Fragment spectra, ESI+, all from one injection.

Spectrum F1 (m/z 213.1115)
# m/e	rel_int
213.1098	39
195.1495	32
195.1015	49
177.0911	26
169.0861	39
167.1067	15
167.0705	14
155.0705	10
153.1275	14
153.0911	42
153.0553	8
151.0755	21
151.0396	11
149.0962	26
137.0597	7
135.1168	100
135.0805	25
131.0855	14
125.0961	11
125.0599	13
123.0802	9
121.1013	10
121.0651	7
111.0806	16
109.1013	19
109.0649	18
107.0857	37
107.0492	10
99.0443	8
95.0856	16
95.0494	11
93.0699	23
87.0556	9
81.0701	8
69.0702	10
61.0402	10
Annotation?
The ion is C11H17O4+. This scan alone may not settle the call. Retention time: 87 s.
Assigned peaks: 213.1098 C11H17O4+ precursor | 195.1015 C11H15O3+ | 177.0911 C11H13O2+ | 169.0861 C9H13O3+ | 167.1067 C10H15O2+ | 167.0705 C9H11O3+ | 155.0705 C8H11O3+ | 153.0911 C9H13O2+ | 153.0553 C8H9O3+ | 151.0755 C9H11O2+ | 151.0396 C8H7O3+ | 149.0962 C10H13O+ | 137.0597 C8H9O2+ | 135.0805 C9H11O+ | 131.0855 C10H11+ | 125.0599 C7H9O2+ | 123.0802 C8H11O+ | 121.0651 C8H9O+ | 111.0806 C7H11O+ | 109.1013 C8H13+ | 109.0649 C7H9O+ | 107.0857 C8H11+ | 107.0492 C7H7O+ | 99.0443 C5H7O2+ | 95.0856 C7H11+ | 95.0494 C6H7O+ | 93.0699 C7H9+ | 81.0701 C6H9+ | 69.0702 C5H9+

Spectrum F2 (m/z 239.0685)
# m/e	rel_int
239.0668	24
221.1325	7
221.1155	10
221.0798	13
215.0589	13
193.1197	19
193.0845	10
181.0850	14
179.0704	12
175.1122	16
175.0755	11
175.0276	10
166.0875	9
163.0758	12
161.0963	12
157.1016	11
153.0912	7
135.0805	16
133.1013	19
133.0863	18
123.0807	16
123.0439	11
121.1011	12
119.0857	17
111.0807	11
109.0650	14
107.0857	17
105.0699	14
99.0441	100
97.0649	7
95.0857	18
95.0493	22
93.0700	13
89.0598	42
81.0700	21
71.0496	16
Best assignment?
Ion C10H16KO4+, likely [M+K]+ of C10H16O4; structure open. Retention time: 83 s.
Assigned peaks: 239.0668 C10H16KO4+ precursor | 181.0850 C10H13O3+ | 163.0758 C10H11O2+ | 153.0912 C9H13O2+ | 135.0805 C9H11O+ | 123.0807 C8H11O+ | 123.0439 C7H7O2+ | 119.0857 C9H11+ | 111.0807 C7H11O+ | 109.0650 C7H9O+ | 107.0857 C8H11+ | 105.0699 C8H9+ | 99.0441 C5H7O2+ | 97.0649 C6H9O+ | 95.0857 C7H11+ | 95.0493 C6H7O+ | 93.0700 C7H9+ | 89.0598 C4H9O2+ | 81.0700 C6H9+ | 71.0496 C4H7O+

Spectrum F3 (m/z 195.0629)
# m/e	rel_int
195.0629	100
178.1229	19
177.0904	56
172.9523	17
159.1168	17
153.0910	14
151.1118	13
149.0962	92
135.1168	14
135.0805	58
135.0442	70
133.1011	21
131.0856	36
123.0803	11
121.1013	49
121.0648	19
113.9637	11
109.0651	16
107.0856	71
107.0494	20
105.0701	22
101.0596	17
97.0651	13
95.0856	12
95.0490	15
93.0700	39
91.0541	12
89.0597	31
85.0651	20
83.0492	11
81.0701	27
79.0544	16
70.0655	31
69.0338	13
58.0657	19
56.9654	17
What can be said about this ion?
Small ions: 95.0856 C7H11+, 93.0700 C7H9+, 89.0597 C4H9O2+, 81.0701 C6H9+, 79.0544 C6H7+, 58.0657 C3H8N+. No formula scored well. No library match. Retention time: 81 s.

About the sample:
Organism: Homo sapiens
Instrument: Q Exactive
Method: C18 positive ESI, Q Exactive
Clinical group: healthy
Extract: ethanol-water (9:1)
Material: feces
Dataset: Amerindians UrbanizationGradient
Accession: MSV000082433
